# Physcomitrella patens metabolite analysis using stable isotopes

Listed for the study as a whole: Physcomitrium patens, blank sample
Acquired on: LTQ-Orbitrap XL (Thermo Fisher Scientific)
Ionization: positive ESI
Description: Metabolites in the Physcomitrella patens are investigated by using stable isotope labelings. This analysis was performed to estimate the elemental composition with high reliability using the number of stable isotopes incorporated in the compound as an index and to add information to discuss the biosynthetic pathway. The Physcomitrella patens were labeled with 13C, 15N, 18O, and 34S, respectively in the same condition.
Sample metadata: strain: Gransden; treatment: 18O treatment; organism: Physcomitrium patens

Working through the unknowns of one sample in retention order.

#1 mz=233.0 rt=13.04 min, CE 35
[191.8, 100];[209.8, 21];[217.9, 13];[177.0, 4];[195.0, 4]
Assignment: Likely inorganic or metal-containing ion.

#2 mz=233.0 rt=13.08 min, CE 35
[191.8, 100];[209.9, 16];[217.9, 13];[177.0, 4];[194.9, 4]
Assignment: Likely inorganic or metal-containing ion.

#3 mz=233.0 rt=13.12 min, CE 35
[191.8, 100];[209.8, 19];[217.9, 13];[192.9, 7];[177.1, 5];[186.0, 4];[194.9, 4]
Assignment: Likely inorganic or metal-containing ion.

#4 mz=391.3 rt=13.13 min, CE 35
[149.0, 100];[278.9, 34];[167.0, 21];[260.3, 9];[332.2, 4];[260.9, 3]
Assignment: Best ion formula, uncertain: C24H39O4+.

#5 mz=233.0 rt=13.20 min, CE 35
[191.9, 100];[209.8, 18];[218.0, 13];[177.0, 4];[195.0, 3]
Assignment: Likely inorganic or metal-containing ion. A better scan would help confirm this.

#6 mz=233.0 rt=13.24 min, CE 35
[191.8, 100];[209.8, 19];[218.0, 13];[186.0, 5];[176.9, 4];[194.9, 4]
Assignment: Likely inorganic or metal-containing ion.

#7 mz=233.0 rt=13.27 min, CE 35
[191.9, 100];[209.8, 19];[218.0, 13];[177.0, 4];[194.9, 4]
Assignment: Likely inorganic or metal-containing ion. A better scan would help confirm this.

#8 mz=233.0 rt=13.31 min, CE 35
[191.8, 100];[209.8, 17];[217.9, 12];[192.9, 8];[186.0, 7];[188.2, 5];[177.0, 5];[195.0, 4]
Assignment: Likely inorganic or metal-containing ion. A better scan would help confirm this.

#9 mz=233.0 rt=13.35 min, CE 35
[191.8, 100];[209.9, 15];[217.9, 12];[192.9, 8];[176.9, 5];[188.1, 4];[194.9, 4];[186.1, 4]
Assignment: Likely inorganic or metal-containing ion.

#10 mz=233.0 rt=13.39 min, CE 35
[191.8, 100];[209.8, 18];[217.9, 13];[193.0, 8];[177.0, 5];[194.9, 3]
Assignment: Likely inorganic or metal-containing ion. A better scan would help confirm this.

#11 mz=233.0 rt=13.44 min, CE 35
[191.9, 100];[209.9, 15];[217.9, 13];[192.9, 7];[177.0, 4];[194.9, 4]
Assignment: Likely inorganic or metal-containing ion. A better scan would help confirm this.

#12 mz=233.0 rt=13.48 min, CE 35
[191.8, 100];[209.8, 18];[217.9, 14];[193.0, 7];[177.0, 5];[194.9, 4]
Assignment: Likely inorganic or metal-containing ion. A better scan would help confirm this.

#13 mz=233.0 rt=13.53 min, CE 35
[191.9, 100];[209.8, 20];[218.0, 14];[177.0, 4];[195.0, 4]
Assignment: Likely inorganic or metal-containing ion.

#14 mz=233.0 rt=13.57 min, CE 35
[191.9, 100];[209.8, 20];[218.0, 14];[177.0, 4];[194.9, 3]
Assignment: Likely inorganic or metal-containing ion.

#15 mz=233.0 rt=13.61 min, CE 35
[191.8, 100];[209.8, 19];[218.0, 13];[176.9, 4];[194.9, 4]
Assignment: Likely inorganic or metal-containing ion. A better scan would help confirm this.
